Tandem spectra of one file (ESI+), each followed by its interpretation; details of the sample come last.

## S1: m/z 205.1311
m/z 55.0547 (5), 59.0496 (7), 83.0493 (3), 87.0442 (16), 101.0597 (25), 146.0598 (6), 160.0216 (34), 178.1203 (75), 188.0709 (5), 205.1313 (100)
The ion is C10H18N2NaO+. This scan alone may not settle the call. Retention 151 s.
Peak formulas, by exact mass: m/z 55.0547 C4H7+; m/z 59.0496 C3H7O+; m/z 83.0493 C5H7O+; m/z 178.1203 C9H17NNaO+ (loss of HCN); m/z 205.1313 precursor

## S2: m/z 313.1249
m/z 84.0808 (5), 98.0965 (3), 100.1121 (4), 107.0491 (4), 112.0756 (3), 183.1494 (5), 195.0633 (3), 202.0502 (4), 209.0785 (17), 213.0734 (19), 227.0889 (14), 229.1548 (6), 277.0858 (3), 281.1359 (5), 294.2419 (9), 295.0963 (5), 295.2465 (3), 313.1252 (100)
Low-mass fragments fit 100.1121 C6H14N+, 98.0965 C6H12N+, 84.0808 C5H10N+. Possible markers: 84.0808 (lysine or pipecolate immonium). Retention 152 s.

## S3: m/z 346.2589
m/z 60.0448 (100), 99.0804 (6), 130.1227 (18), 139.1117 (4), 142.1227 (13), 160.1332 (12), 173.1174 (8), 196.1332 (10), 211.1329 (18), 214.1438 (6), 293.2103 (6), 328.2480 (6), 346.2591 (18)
Ion formula probably C18H36NO5+. This scan alone may not settle the call. Retention 153 s.
Peak formulas, by exact mass: m/z 99.0804 C6H11O+; m/z 139.1117 C9H15O+; m/z 160.1332 C8H18NO2+; m/z 173.1174 C9H17O3+; m/z 214.1438 C11H20NO3+; m/z 293.2103 C18H29O3+ (loss of 2 H2O + NH3); m/z 328.2480 C18H34NO4+ (loss of H2O); m/z 346.2591 precursor

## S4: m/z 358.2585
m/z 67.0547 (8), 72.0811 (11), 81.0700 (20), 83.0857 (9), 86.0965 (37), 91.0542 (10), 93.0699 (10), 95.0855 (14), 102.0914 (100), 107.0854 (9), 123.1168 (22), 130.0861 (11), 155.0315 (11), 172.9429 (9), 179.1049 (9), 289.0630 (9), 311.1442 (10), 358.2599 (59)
Ion formula probably C19H36NO5+. Retention 155 s.
Peak formulas, by exact mass: m/z 67.0547 C5H7+; m/z 72.0811 C4H10N+; m/z 81.0700 C6H9+; m/z 83.0857 C6H11+; m/z 86.0965 C5H12N+; m/z 91.0542 C7H7+; m/z 93.0699 C7H9+; m/z 95.0855 C7H11+; m/z 102.0914 C5H12NO+; m/z 107.0854 C8H11+; m/z 123.1168 C9H15+; m/z 130.0861 C6H12NO2+; m/z 358.2599 precursor

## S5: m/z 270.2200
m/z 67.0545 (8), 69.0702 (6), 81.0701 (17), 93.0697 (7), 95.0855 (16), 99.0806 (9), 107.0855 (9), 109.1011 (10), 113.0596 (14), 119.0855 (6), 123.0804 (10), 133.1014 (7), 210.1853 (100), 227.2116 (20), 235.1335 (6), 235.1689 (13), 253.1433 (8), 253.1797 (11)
Low-mass fragments fit 133.1014 C10H13+, 119.0855 C9H11+, 109.1011 C8H13+, 107.0855 C8H11+, 95.0855 C7H11+, 93.0697 C7H9+, 81.0701 C6H9+, 69.0702 C5H9+, 67.0545 C5H7+. Retention 156 s.

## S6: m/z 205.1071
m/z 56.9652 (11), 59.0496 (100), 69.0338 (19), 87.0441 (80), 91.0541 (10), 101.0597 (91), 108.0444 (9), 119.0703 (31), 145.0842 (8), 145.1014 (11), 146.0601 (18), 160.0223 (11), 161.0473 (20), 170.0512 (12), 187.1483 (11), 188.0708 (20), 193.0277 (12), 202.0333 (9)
The ion is C9H17O5+. This scan alone may not settle the call. Retention 156 s.
Peak formulas, by exact mass: m/z 59.0496 C3H7O+; m/z 69.0338 C4H5O+; m/z 87.0441 C4H7O2+; m/z 91.0541 C7H7+; m/z 101.0597 C5H9O2+; m/z 119.0703 C5H11O3+ (loss of C4H6O2)

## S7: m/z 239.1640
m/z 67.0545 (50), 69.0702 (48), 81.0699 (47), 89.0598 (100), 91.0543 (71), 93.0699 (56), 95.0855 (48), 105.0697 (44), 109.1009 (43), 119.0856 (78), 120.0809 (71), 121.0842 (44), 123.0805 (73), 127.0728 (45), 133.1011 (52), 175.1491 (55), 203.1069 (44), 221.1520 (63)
Neutral losses: CH2O2 + H2O to 175.1491. Formula candidates: C14H23O3+, score 0.92. Under C14H23O3+: fragments: 175.1491 C13H19+, 133.1011 C10H13+, 123.0805 C8H11O+, 119.0856 C9H11+, 109.1009 C8H13+, 105.0697 C8H9+, 95.0855 C7H11+, 93.0699 C7H9+, 91.0543 C7H7+, 81.0699 C6H9+, 69.0702 C5H9+, 67.0545 C5H7+. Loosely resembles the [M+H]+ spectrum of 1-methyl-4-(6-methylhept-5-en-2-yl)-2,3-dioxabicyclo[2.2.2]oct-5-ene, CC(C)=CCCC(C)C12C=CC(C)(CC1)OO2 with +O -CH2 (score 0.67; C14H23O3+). Retention 156 s.

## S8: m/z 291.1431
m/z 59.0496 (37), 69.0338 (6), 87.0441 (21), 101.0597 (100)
C13H23O7+; most likely C13H22O7 as [M+H]+. No structure assigned. Retention 157 s.
Peak formulas, by exact mass: m/z 59.0496 C3H7O+; m/z 69.0338 C4H5O+; m/z 87.0441 C4H7O2+; m/z 101.0597 C5H9O2+
Possible structures for C13H22O7 [M+H]+ (probability): COC(=O)CC(C)OC(=O)CC(C)OC(=O)CC(C)O (19%); 3-[3-(4-hydroxybutanoyloxy)pentanoyloxy]butanoic acid, CCC(CC(=O)OC(C)CC(=O)O)OC(=O)CCCO (4%); something else (77%)

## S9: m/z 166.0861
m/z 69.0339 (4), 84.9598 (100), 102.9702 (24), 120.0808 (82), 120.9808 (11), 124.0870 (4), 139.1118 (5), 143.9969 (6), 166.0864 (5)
The ion is C9H12NO2+. Possibly formed in the source. Much of the strong signal is not assigned to this ion. Retention 157 s.

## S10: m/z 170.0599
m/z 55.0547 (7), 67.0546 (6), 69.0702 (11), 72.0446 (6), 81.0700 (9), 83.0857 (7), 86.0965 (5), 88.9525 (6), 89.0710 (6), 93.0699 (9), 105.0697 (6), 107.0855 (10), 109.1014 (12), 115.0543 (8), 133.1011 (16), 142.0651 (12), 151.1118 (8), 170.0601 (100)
Ion formula probably C11H8NO+. Retention 158 s.

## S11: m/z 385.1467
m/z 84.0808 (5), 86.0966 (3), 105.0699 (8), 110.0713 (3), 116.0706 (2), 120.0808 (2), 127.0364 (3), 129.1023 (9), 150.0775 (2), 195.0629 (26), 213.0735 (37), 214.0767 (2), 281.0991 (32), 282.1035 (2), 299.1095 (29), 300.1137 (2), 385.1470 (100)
Low-mass fragments fit 105.0699 C8H9+, 86.0966 C5H12N+, 84.0808 C5H10N+. Retention 159 s.

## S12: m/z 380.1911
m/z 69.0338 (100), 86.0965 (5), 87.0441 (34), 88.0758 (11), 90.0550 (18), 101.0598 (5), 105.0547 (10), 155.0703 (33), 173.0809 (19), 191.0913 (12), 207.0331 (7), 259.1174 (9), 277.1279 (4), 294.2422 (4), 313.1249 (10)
Likely CC(O)CC(=O)OC(C)CC(=O)OC(C)CC(=O)OC(C)CC(=O)O (C16H26O9, [M+NH4]+). Likely class: Carboxylic acids and derivatives. Retention 160 s.
Peak formulas, by exact mass: m/z 69.0338 C4H5O+; m/z 87.0441 C4H7O2+; m/z 101.0598 C5H9O2+; m/z 105.0547 C4H9O3+; m/z 155.0703 C8H11O3+; m/z 173.0809 C8H13O4+; m/z 191.0913 C8H15O5+; m/z 259.1174 C12H19O6+; m/z 277.1279 C12H21O7+
Possible structures for C16H26O9 [M+NH4]+ (probability): CC(O)CC(=O)OC(C)CC(=O)OC(C)CC(=O)OC(C)CC(=O)O (75%); something else (25%)

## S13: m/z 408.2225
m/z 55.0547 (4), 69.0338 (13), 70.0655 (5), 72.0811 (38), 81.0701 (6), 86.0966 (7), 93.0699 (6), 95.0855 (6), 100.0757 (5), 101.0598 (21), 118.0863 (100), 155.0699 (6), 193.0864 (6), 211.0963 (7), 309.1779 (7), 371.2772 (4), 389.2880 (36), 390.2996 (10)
The ion is C18H34NO9+. Likely class: Carboxylic acids and derivatives. This scan alone may not settle the call. Retention 160 s.
Peak formulas, by exact mass: m/z 55.0547 C4H7+; m/z 69.0338 C4H5O+; m/z 81.0701 C6H9+; m/z 93.0699 C7H9+; m/z 95.0855 C7H11+; m/z 101.0598 C5H9O2+; m/z 155.0699 C8H11O3+; m/z 193.0864 C11H13O3+; m/z 211.0963 C11H15O4+

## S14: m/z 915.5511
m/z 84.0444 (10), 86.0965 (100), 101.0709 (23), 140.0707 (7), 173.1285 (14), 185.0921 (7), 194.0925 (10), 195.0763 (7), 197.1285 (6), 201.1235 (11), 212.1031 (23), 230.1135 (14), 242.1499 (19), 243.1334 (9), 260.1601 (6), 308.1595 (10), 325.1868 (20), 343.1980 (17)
Low-mass fragments fit 101.0709 C4H9N2O+, 86.0965 C5H12N+, 84.0444 C4H6NO+. Possible markers: 86.0965 (leucine or isoleucine immonium). Retention 162 s.

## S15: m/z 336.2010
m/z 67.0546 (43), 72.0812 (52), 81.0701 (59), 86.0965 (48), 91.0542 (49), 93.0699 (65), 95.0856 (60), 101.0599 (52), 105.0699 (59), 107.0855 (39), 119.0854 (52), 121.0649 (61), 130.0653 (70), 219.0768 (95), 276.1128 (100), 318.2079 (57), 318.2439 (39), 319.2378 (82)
Low-mass fragments fit 130.0653 C9H8N+, 119.0854 C9H11+, 107.0855 C8H11+, 105.0699 C8H9+, 101.0599 C5H9O2+, 95.0856 C7H11+, 93.0699 C7H9+, 91.0542 C7H7+, 86.0965 C5H12N+, 81.0701 C6H9+, 72.0812 C4H10N+, 67.0546 C5H7+. Possible markers: 130.0653 (indole methylene), 91.0542 (benzyl or tropylium), 86.0965 (leucine or isoleucine immonium). Retention 163 s.

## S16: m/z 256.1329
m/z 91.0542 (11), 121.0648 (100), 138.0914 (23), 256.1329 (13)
[M+H]+ of C16H17NO2; best candidate, uncertain: N-[2-(4-hydroxyphenyl)ethyl]-2-phenylacetamide, O=C(Cc1ccccc1)NCCc1ccc(O)cc1. Retention 163 s.
Peak formulas, by exact mass: m/z 91.0542 C7H7+; m/z 121.0648 C8H9O+; m/z 138.0914 C8H12NO+; m/z 256.1329 precursor
Possible structures for C16H17NO2 [M+H]+ (probability): N-[2-(4-hydroxyphenyl)ethyl]-2-phenylacetamide, O=C(Cc1ccccc1)NCCc1ccc(O)cc1 (67%); something else (33%)

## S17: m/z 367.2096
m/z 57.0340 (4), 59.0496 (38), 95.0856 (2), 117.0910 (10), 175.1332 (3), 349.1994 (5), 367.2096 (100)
C20H31O6+; most likely C20H30O6 as [M+H]+. No structure assigned. This scan alone may not settle the call. Retention 164 s.
Peak formulas, by exact mass: m/z 57.0340 C3H5O+; m/z 59.0496 C3H7O+; m/z 95.0856 C7H11+; m/z 117.0910 C6H13O2+; m/z 175.1332 C9H19O3+; m/z 349.1994 C20H29O5+ (loss of H2O); m/z 367.2096 precursor

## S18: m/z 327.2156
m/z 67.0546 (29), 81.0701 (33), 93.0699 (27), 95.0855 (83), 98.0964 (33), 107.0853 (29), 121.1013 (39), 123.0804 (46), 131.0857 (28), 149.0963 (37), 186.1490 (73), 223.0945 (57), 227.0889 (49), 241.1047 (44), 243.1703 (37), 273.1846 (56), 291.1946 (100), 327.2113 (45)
Neutral losses: 2 H2O to 291.1946, 3 H2O to 273.1846. Low-mass fragments fit 131.0857 C10H11+, 121.1013 C9H13+, 107.0853 C8H11+, 98.0964 C6H12N+, 95.0855 C7H11+, 93.0699 C7H9+, 81.0701 C6H9+, 67.0546 C5H7+. Retention 165 s.

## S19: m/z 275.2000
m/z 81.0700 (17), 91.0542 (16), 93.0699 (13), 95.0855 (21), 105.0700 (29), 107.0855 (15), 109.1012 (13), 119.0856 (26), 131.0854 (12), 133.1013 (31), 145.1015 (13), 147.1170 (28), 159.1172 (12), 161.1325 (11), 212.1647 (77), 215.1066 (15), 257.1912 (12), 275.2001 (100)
The ion is C18H27O2+. Possibly formed in the source. Retention 167 s.
Peak formulas, by exact mass: m/z 81.0700 C6H9+; m/z 91.0542 C7H7+; m/z 93.0699 C7H9+; m/z 95.0855 C7H11+; m/z 105.0700 C8H9+; m/z 107.0855 C8H11+; m/z 109.1012 C8H13+; m/z 119.0856 C9H11+; m/z 131.0854 C10H11+; m/z 133.1013 C10H13+; m/z 145.1015 C11H13+; m/z 147.1170 C11H15+; m/z 159.1172 C12H15+; m/z 161.1325 C12H17+; m/z 257.1912 C18H25O+ (loss of H2O); m/z 275.2001 precursor

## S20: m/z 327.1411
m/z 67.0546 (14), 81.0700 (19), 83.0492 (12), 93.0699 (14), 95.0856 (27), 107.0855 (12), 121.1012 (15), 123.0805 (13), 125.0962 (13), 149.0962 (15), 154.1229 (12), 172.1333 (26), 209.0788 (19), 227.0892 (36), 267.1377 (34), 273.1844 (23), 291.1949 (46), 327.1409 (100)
C14H24NaO7+; most likely C14H24O7 as [M+Na]+. No structure assigned. This scan alone may not settle the call. Retention 167 s.
Peak formulas, by exact mass: m/z 67.0546 C5H7+; m/z 81.0700 C6H9+; m/z 83.0492 C5H7O+; m/z 93.0699 C7H9+; m/z 95.0856 C7H11+; m/z 107.0855 C8H11+; m/z 121.1012 C9H13+; m/z 123.0805 C8H11O+; m/z 125.0962 C8H13O+; m/z 149.0962 C10H13O+; m/z 209.0788 C9H14NaO4+; m/z 227.0892 C9H16NaO5+; m/z 327.1409 precursor

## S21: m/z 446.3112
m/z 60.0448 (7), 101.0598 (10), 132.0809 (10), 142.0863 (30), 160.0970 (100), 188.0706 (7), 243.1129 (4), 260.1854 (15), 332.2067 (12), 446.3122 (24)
Ion formula probably C23H44NO7+. Retention 168 s.
Peak formulas, by exact mass: m/z 60.0448 C2H6NO+; m/z 101.0598 C5H9O2+; m/z 132.0809 C9H10N+; m/z 142.0863 C7H12NO2+; m/z 160.0970 C7H14NO3+; m/z 188.0706 C11H10NO2+; m/z 260.1854 C13H26NO4+; m/z 332.2067 C16H30NO6+; m/z 446.3122 precursor
Possible structures for C23H43NO7 [M+H]+ (probability): CCC1CCC(C)C(OC2C(C)CC(C)C(OC3OCC(C)(O)C(NC)C3O)C2O)O1 (18%); something else (82%)

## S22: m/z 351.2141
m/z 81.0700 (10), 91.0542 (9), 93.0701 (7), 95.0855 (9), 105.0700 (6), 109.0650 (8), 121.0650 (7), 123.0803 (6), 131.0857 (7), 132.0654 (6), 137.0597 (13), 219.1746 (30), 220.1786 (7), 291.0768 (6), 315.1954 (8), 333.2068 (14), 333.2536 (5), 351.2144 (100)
Ion formula probably C20H31O5+. This scan alone may not settle the call. Retention 168 s.
Peak formulas, by exact mass: m/z 81.0700 C6H9+; m/z 91.0542 C7H7+; m/z 93.0701 C7H9+; m/z 95.0855 C7H11+; m/z 105.0700 C8H9+; m/z 109.0650 C7H9O+; m/z 121.0650 C8H9O+; m/z 123.0803 C8H11O+; m/z 131.0857 C10H11+; m/z 137.0597 C8H9O2+; m/z 219.1746 C15H23O+; m/z 315.1954 C20H27O3+ (loss of 2 H2O); m/z 333.2068 C20H29O4+ (loss of H2O); m/z 351.2144 precursor

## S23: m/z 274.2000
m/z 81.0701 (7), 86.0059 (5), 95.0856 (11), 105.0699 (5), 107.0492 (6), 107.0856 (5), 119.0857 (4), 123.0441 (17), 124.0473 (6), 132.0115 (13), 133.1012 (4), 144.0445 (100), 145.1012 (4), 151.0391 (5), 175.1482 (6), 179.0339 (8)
Ion formula probably C14H28NO4+. This scan alone may not settle the call. Retention 169 s.

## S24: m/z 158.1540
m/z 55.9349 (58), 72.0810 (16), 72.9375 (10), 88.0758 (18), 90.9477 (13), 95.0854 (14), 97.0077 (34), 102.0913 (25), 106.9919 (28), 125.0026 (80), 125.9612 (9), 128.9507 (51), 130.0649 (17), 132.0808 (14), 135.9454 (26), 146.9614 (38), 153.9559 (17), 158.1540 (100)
The ion is C9H20NO+. This scan alone may not settle the call. Much of the strong signal is not assigned to this ion. Retention 171 s.

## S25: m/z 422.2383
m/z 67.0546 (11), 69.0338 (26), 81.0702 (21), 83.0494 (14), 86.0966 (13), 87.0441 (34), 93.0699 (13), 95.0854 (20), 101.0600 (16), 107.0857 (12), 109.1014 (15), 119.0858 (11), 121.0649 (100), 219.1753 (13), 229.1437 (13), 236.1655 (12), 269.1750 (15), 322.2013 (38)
Ion formula probably C19H36NO9+. Retention 174 s.
Peak formulas, by exact mass: m/z 67.0546 C5H7+; m/z 69.0338 C4H5O+; m/z 81.0702 C6H9+; m/z 83.0494 C5H7O+; m/z 86.0966 C5H12N+; m/z 87.0441 C4H7O2+; m/z 93.0699 C7H9+; m/z 95.0854 C7H11+; m/z 101.0600 C5H9O2+; m/z 107.0857 C8H11+; m/z 109.1014 C8H13+; m/z 119.0858 C9H11+; m/z 121.0649 C8H9O+; m/z 219.1753 C15H23O+; m/z 229.1437 C12H21O4+; m/z 269.1750 C15H25O4+; m/z 322.2013 C18H28NO4+

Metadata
Source given for the study: environmental samples
Acquired on: Q Exactive
Preparation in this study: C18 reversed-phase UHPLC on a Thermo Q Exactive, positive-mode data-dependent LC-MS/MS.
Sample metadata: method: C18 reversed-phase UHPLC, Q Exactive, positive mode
Dataset: EMP 500 Metabolomics
